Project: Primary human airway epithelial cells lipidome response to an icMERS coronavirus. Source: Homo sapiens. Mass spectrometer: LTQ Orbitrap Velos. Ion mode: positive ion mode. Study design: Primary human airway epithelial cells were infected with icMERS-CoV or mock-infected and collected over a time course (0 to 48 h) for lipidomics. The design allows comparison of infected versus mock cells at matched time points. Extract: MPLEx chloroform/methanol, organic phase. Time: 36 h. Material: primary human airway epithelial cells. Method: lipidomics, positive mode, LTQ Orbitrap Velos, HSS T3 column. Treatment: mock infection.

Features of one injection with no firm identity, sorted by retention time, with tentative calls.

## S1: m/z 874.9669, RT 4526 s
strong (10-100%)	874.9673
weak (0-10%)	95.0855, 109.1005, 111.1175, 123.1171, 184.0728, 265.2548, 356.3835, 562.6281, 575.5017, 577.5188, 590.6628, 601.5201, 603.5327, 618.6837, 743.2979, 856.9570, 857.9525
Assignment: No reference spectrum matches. No confident formula. Mass differences fit H2O to 856.9570. By mass alone: 123.1171 C9H15+, 111.1175 C8H15+, 95.0855 C7H11+.

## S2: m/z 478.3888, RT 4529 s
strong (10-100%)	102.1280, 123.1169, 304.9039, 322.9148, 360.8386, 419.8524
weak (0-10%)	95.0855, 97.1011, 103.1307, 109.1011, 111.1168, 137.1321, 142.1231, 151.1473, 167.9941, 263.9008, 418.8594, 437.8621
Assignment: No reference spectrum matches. No confident formula. By mass alone: 123.1169 C9H15+, 111.1168 C8H15+, 109.1011 C8H13+, 102.1280 C6H16N+, 95.0855 C7H11+.

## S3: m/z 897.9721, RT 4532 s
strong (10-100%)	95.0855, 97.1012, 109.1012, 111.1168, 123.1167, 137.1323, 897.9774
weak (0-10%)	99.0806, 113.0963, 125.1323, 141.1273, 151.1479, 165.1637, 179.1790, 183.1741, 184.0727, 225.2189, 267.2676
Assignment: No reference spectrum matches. No confident formula. By mass alone: 137.1323 C10H17+, 123.1167 C9H15+, 109.1012 C8H13+, 97.1012 C7H13+, 95.0855 C7H11+.

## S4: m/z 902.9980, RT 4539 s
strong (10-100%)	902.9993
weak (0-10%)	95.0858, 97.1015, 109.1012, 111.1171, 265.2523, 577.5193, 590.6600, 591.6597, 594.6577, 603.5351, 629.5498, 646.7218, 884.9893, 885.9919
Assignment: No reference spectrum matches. No confident formula. Mass differences fit H2O to 884.9893. By mass alone: 111.1171 C8H15+, 109.1012 C8H13+, 97.1015 C7H13+, 95.0858 C7H11+.

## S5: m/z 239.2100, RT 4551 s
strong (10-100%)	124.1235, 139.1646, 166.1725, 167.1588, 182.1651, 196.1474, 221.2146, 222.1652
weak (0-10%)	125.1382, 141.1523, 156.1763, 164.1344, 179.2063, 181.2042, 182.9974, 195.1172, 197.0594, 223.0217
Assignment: Ion formula C14H27N2O+; adduct and structure open. This scan alone may not settle the call. Some main peaks are unassigned, so the spectrum may be mixed.

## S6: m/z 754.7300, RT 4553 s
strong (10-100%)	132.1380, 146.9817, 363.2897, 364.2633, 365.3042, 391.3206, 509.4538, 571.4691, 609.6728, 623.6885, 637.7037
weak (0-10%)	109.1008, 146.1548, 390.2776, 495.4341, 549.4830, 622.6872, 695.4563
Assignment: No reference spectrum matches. Candidate ion formulas, none certain: C47H96NO5+ 0.48. By mass alone: 146.1548 C8H20NO+, 132.1380 C7H18NO+, 109.1008 C8H13+.

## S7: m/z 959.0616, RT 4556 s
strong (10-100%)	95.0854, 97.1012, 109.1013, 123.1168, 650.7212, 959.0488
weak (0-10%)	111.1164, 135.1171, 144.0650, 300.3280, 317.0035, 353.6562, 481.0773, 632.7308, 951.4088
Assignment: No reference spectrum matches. No confident formula. By mass alone: 123.1168 C9H15+, 111.1164 C8H15+, 109.1013 C8H13+, 97.1012 C7H13+, 95.0854 C7H11+.

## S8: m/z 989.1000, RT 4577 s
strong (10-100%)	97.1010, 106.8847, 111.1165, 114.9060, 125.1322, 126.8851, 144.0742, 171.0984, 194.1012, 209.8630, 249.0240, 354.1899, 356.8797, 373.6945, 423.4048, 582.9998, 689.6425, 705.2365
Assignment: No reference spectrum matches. No confident formula. By mass alone: 125.1322 C9H17+, 111.1165 C8H15+, 97.1010 C7H13+.
